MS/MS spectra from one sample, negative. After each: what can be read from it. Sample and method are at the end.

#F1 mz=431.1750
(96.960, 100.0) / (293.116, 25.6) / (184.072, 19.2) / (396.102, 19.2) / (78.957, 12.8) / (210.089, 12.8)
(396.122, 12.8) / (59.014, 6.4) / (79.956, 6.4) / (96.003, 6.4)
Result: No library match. Formula: undetermined. Low-mass fragments fit 59.014 C2H3O2-. Observed at 435 s.

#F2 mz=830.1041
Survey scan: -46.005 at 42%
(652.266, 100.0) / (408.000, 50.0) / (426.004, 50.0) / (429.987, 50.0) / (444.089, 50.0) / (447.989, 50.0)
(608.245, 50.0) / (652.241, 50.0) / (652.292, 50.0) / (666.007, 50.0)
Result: Ion formula probably C23H36N7NaO17P3S-. This ion alone may not settle the call. Observed at 435 s.

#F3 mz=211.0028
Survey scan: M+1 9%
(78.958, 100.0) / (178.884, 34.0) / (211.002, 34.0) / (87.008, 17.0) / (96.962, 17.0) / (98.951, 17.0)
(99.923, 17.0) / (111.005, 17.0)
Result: Likely inorganic or metal-containing ion. Observed at 435 s.

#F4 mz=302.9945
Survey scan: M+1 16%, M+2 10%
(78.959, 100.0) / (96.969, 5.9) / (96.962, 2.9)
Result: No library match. Candidate ion formulas, none certain: C9H9N2O6P2- 0.11. Observed at 436 s.

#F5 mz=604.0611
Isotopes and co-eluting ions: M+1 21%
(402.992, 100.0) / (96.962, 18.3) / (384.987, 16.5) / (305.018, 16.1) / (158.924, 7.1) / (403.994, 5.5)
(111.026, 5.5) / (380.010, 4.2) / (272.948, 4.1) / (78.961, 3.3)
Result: The ion is C17H24N3O17P2-. Observed at 436 s.

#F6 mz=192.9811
(96.961, 100.0) = HO4S- (C5H4O2 lost) / (80.966, 94.5) = HO3S- / (113.026, 36.6) / (71.019, 24.4) / (85.030, 24.4) = C4H5O2- / (78.959, 12.2)
(79.956, 12.2) / (95.951, 12.2) / (111.008, 12.2) = C5H3O3- (H2O3S lost)
Result: Ion C5H5O6S-, likely [M-H]- of C5H6O6S; structure open. Observed at 437 s.

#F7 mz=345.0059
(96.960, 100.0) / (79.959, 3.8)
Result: Likely inorganic or metal-containing ion. This scan alone may not settle the call. Observed at 437 s.

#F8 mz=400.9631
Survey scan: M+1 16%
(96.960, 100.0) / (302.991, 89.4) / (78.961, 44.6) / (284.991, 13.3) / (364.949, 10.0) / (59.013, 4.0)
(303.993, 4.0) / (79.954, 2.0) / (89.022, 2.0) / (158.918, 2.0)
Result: Ion formula probably C9H11N2O10P2S-. This scan alone may not settle the call. Observed at 437 s.

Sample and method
Species: Homo sapiens
Acquired on: ABI Sciex 6600 TripleTOF
Sample metadata: strain: PLC/PRF/5 (PLC) hepatocellular carcinoma cell line; genotype: circLARP2 knockout; material: Cultured cells; chromatography: HILIC; ACQUITY UPLC BEH Amide (100 x 2.1mm,1.7um)
Project: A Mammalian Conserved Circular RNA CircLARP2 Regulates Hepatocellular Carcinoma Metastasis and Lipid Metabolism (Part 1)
